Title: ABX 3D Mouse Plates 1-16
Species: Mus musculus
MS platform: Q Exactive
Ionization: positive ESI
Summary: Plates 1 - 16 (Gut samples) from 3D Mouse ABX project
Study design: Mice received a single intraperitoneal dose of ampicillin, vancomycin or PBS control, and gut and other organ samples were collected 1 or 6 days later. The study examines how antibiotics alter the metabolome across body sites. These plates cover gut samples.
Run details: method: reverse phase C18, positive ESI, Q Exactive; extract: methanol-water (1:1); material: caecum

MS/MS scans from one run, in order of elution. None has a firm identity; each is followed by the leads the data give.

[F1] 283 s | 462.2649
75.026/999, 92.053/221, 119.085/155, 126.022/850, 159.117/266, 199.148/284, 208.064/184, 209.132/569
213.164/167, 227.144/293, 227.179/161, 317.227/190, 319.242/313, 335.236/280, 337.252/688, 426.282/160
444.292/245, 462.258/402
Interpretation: Small ions: 159.117 C12H15+, 119.085 C9H11+. Formula candidates: C26H40NO4S+ 0.23.

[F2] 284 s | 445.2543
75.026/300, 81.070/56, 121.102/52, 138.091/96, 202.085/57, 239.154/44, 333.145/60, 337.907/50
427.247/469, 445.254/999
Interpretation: C24H38NaO6+; most likely C24H38O6 as [M+Na]+. No structure assigned. This scan alone may not settle the call.
Peak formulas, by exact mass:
- m/z 445.254 C24H38NaO6+ (precursor)
- m/z 427.247 C24H36NaO5+ (H2O lost)
- m/z 121.102 C9H13+
- m/z 81.070 C6H9+

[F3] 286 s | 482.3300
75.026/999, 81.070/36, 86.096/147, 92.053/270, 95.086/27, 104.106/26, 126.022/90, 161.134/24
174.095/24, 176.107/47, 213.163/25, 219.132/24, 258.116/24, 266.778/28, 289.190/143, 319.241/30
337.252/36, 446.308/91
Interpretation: [M+H]+ of C27H47NO4S; a weak lead is CSCCNC(=O)CCC(C)C1CCC2C3C(O)C(O)C4CC(O)CCC4(C)C3CCC12C or something close to it. Class: Steroids and steroid derivatives.
Chance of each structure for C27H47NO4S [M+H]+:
- 0.41 CSCCNC(=O)CCC(C)C1CCC2C3C(O)C(O)C4CC(O)CCC4(C)C3CCC12C
- 0.23 CSCCNC(=O)CCC(C)C1CCC2C3C(O)CC4CC(O)CCC4(C)C3CC(O)C12C
- 0.36 other
Peak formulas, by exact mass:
- m/z 446.308 C27H44NO2S+ (2 H2O lost)
- m/z 176.107 C11H14NO+
- m/z 126.022 C2H8NO3S+
- m/z 92.053 C3H10NS+
- m/z 86.096 C5H12N+
- m/z 75.026 C3H7S+

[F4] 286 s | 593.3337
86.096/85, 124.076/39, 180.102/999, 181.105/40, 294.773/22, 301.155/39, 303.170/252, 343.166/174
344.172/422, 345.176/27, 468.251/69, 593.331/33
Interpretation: [M+H]+ of C33H44N4O6; best candidate, uncertain: Urobilinogen, CCC1=C(C)C(Cc2[nH]c(Cc3[nH]c(CC4NC(=O)C(C)=C4CC)c(C)c3CCC(=O)O)c(CCC(=O)O)c2C)NC1=O. Class: Tetrapyrroles and derivatives.
Chance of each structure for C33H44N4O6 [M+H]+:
- 0.68 Urobilinogen, CCC1=C(C)C(Cc2[nH]c(Cc3[nH]c(CC4NC(=O)C(C)=C4CC)c(C)c3CCC(=O)O)c(CCC(=O)O)c2C)NC1=O
- 0.06 CCC1=C(C)C(Cc2[nH]c(Cc3[nH]c(CC4NC(=O)C(CC)=C4C)c(C)c3CCC(=O)O)c(CCC(=O)O)c2C)NC1=O
- 0.26 other
Peak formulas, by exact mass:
- m/z 593.331 C33H45N4O6+ (precursor)
- m/z 344.172 C19H24N2O4+•
- m/z 343.166 C19H23N2O4+
- m/z 303.170 C17H23N2O3+
- m/z 180.102 C10H14NO2+
- m/z 86.096 C5H12N+

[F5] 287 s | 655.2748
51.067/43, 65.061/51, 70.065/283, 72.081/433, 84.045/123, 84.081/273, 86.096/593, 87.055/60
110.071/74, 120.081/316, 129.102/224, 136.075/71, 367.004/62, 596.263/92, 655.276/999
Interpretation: Ion formula probably C36H39N4O8+. This scan alone may not settle the call.
Peak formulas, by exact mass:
- m/z 655.276 C36H39N4O8+ (precursor)
- m/z 136.075 C8H10NO+
- m/z 120.081 C8H10N+
- m/z 110.071 C5H8N3+
- m/z 87.055 C3H7N2O+
- m/z 86.096 C5H12N+
- m/z 84.081 C5H10N+
- m/z 84.045 C4H6NO+
- m/z 72.081 C4H10N+
- m/z 70.065 C4H8N+

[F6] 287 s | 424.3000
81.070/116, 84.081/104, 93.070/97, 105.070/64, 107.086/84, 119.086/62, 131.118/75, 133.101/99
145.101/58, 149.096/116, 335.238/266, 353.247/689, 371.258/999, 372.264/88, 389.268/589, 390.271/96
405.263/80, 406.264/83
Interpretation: Small ions: 149.096 C10H13O+, 145.101 C11H13+, 133.101 C10H13+, 131.118 C6H15N2O+, 119.086 C9H11+, 107.086 C8H11+, 105.070 C8H9+, 93.070 C7H9+, 84.081 C5H10N+, 81.070 C6H9+.

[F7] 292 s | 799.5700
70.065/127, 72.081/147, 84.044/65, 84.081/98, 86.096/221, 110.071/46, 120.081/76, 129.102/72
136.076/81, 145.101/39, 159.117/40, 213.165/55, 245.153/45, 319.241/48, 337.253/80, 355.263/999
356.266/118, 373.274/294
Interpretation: Small ions: 136.076 C8H10NO+, 120.081 C8H10N+, 86.096 C5H12N+, 84.081 C5H10N+, 84.044 C4H6NO+, 72.081 C4H10N+, 70.065 C4H8N+.

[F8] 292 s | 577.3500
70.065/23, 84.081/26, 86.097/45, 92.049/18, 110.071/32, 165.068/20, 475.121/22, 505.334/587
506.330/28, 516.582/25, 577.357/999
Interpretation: Small ions: 110.071 C5H8N3+, 86.097 C5H12N+.

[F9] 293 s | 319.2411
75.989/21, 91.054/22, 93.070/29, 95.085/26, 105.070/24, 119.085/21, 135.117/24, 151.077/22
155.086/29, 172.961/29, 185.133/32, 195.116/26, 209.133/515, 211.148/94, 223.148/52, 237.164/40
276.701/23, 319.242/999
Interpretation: Ion formula probably C24H31+.
Peak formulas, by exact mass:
- m/z 319.242 C24H31+ (precursor)
- m/z 237.164 C18H21+ (C6H10 lost)
- m/z 223.148 C17H19+ (C7H12 lost)
- m/z 211.148 C16H19+ (C8H12 lost)
- m/z 209.133 C16H17+ (C8H14 lost)
- m/z 185.133 C14H17+ (C10H14 lost)
- m/z 155.086 C12H11+ (C12H20 lost)
- m/z 135.117 C10H15+ (C14H16 lost)
- m/z 119.085 C9H11+
- m/z 105.070 C8H9+
- m/z 95.085 C7H11+
- m/z 93.070 C7H9+
- m/z 91.054 C7H7+

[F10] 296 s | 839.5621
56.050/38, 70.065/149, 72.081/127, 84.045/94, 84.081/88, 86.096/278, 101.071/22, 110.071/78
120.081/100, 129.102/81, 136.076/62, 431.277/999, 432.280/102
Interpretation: Small ions: 136.076 C8H10NO+, 120.081 C8H10N+, 110.071 C5H8N3+, 86.096 C5H12N+, 84.081 C5H10N+, 84.045 C4H6NO+, 72.081 C4H10N+, 70.065 C4H8N+.

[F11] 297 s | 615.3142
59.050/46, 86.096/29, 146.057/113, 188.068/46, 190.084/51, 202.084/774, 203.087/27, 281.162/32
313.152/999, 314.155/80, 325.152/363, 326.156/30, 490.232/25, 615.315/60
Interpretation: Likely Urobilinogen, CCC1=C(C)C(Cc2[nH]c(Cc3[nH]c(CC4NC(=O)C(C)=C4CC)c(C)c3CCC(=O)O)c(CCC(=O)O)c2C)NC1=O (C33H44N4O6, [M+Na]+). Class: Tetrapyrroles and derivatives.
Chance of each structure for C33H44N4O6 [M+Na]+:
- 0.74 Urobilinogen, CCC1=C(C)C(Cc2[nH]c(Cc3[nH]c(CC4NC(=O)C(C)=C4CC)c(C)c3CCC(=O)O)c(CCC(=O)O)c2C)NC1=O
- 0.08 CCC1=C(C)C(Cc2[nH]c(Cc3[nH]c(CC4NC(=O)C(CC)=C4C)c(C)c3CCC(=O)O)c(CCC(=O)O)c2C)NC1=O
- 0.18 other
Peak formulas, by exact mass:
- m/z 615.315 C33H44N4NaO6+ (precursor)
- m/z 202.084 C10H13NNaO2+
- m/z 190.084 C9H13NNaO2+
- m/z 188.068 C9H11NNaO2+
- m/z 146.057 C7H9NNaO+
- m/z 59.050 C3H7O+

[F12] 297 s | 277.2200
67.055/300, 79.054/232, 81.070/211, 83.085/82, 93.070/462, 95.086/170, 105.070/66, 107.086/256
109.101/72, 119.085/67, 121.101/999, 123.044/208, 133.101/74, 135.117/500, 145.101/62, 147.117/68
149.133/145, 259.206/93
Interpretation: Small ions: 67.055 C5H7+. Formula candidates: C15H33O2S+ 0.08.

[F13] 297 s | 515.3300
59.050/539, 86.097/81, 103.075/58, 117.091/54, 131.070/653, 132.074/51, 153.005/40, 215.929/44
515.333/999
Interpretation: Small ions: 131.070 C6H11O3+, 117.091 C6H13O2+, 103.075 C5H11O2+, 86.097 C5H12N+, 59.050 C3H7O+.

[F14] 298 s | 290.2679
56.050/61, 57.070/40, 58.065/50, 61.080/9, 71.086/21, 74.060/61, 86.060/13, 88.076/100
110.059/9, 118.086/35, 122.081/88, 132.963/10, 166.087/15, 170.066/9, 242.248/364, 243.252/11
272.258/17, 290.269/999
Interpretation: C16H36NO3+; most likely C16H35NO3 as [M+H]+. No structure assigned. Class: Organonitrogen compounds.
Chance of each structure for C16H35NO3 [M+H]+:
- 0.49 N,N-bis(2-hydroxyethyl)dodecan-1-amine oxide, CCCCCCCCCCCC[N+]([O-])(CCO)CCO
- 0.51 other
Peak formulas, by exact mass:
- m/z 290.269 C16H36NO3+ (precursor)
- m/z 272.258 C16H34NO2+ (H2O lost)
- m/z 242.248 C15H32NO+ (CH4O2 lost)
- m/z 122.081 C4H12NO3+ (C12H24 lost)
- m/z 118.086 C5H12NO2+ (C11H24O lost)
- m/z 88.076 C4H10NO+
- m/z 74.060 C3H8NO+
- m/z 71.086 C5H11+
- m/z 58.065 C3H8N+
- m/z 57.070 C4H9+
- m/z 56.050 C3H6N+

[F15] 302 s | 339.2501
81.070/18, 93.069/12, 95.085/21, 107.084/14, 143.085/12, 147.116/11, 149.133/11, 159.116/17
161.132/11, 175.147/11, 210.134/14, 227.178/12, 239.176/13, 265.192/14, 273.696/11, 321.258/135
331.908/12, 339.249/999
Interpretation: Small ions: 95.085 C7H11+, 93.069 C7H9+, 81.070 C6H9+.

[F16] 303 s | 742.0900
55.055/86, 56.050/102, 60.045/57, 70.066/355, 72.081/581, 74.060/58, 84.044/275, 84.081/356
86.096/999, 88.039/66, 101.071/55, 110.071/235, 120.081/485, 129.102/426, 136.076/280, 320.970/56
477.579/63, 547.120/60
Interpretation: Small ions: 136.076 C8H10NO+, 120.081 C8H10N+, 110.071 C5H8N3+, 101.071 C4H9N2O+, 88.039 C3H6NO2+, 86.096 C5H12N+, 84.081 C5H10N+, 84.044 C4H6NO+, 74.060 C3H8NO+, 72.081 C4H10N+, 70.066 C4H8N+, 60.045 C2H6NO+, 56.050 C3H6N+, 55.055 C4H7+.

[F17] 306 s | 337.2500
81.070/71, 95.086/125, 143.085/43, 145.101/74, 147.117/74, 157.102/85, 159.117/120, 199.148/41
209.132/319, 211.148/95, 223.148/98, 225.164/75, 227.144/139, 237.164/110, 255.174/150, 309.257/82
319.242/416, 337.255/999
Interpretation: Small ions: 159.117 C12H15+, 157.102 C12H13+, 147.117 C11H15+, 145.101 C11H13+, 143.085 C11H11+, 95.086 C7H11+, 81.070 C6H9+.

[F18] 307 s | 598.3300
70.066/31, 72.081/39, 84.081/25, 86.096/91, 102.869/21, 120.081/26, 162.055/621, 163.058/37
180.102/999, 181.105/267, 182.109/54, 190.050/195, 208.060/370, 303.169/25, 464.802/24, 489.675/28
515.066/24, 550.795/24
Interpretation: Small ions: 86.096 C5H12N+. Formula candidates: C33H48N3O5S+ 0.16.

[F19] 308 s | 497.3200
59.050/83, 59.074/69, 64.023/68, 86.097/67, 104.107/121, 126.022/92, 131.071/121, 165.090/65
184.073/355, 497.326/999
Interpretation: Small ions: 131.071 C6H11O3+, 104.107 C5H14NO+, 86.097 C5H12N+, 59.050 C3H7O+.

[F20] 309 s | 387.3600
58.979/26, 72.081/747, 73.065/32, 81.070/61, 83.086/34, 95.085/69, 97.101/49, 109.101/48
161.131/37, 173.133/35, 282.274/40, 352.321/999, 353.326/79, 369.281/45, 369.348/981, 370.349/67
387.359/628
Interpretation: Ion formula probably C22H47N2O3+.
Peak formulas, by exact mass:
- m/z 387.359 C22H47N2O3+ (precursor)
- m/z 369.348 C22H45N2O2+ (H2O lost)
- m/z 352.321 C22H42NO2+ (H2O + NH3 lost)
- m/z 109.101 C8H13+
- m/z 97.101 C7H13+
- m/z 95.085 C7H11+
- m/z 81.070 C6H9+
- m/z 72.081 C4H10N+

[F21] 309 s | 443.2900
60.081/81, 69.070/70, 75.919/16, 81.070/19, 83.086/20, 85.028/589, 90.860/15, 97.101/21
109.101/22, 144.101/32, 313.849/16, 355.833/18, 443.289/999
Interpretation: Ion formula probably C26H39N2O4+. This scan alone may not settle the call.
Peak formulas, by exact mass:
- m/z 443.289 C26H39N2O4+ (precursor)
- m/z 144.101 C7H14NO2+
- m/z 85.028 C4H5O2+
- m/z 69.070 C5H9+
- m/z 60.081 C3H10N+

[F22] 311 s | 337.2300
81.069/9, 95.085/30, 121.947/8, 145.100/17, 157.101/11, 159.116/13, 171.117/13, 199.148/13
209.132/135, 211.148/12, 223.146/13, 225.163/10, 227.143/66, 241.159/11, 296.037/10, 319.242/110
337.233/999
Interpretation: Small ions: 159.116 C12H15+, 95.085 C7H11+, 81.069 C6H9+.

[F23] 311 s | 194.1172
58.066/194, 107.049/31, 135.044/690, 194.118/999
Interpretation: [M]+ of C11H16NO2; best candidate, uncertain: (4-carboxyphenyl)methyl-trimethylazanium, C[N+](C)(C)Cc1ccc(C(=O)O)cc1.
Chance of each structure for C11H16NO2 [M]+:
- 0.58 (4-carboxyphenyl)methyl-trimethylazanium, C[N+](C)(C)Cc1ccc(C(=O)O)cc1
- 0.06 (3-carboxyphenyl)methyl-trimethylazanium, C[N+](C)(C)Cc1cccc(C(=O)O)c1
- 0.36 other
Peak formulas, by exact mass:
- m/z 194.118 C11H16NO2+ (precursor)
- m/z 135.044 C8H7O2+ (C3H9N lost)
- m/z 107.049 C7H7O+ (C4H9NO lost)
- m/z 58.066 C3H8N+ (C8H8O2 lost)

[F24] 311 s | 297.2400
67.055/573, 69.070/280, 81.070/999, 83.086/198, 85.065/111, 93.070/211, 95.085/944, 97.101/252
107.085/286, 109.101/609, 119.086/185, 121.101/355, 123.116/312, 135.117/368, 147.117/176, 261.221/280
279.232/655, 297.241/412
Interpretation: Small ions: 97.101 C7H13+, 95.085 C7H11+, 93.070 C7H9+, 85.065 C5H9O+, 83.086 C6H11+, 81.070 C6H9+, 69.070 C5H9+, 67.055 C5H7+.

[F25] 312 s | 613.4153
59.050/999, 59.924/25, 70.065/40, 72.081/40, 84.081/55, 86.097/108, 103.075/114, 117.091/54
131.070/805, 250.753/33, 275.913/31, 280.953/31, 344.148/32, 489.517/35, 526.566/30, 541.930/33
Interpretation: Small ions: 131.070 C6H11O3+, 117.091 C6H13O2+, 103.075 C5H11O2+, 86.097 C5H12N+, 84.081 C5H10N+, 59.050 C3H7O+.
